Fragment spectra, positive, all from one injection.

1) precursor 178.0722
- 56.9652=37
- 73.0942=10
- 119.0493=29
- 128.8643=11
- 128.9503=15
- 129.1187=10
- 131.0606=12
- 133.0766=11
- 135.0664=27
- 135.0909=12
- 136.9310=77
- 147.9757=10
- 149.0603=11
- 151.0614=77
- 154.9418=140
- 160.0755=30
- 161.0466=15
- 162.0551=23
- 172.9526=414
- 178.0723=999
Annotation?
Best ion formula, uncertain: C7H8N5O+. Another ion of the same compound would help confirm this. RT = 0.4 min

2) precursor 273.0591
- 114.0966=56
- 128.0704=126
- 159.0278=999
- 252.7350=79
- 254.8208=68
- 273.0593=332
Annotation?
Best ion formula, uncertain: C10H10N4NaO4+. RT = 0.5 min.
Assigned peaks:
  273.0593 C10H10N4NaO4+ (precursor)
  159.0278 C5H4N4NaO+

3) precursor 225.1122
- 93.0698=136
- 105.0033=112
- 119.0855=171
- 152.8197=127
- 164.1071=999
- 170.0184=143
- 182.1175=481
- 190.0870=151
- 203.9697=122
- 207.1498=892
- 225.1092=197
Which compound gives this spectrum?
Best ion formula, uncertain: C12H17O4+. Another ion of the same compound would help confirm this. RT = 2.7 min

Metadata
Study organism: Rhinoceros
Instrument: Q Exactive
Preparation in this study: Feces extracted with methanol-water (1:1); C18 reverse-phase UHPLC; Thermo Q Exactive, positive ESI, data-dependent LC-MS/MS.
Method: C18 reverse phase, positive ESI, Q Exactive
Dataset: SD Zoo - Rhino fecal samples 2019
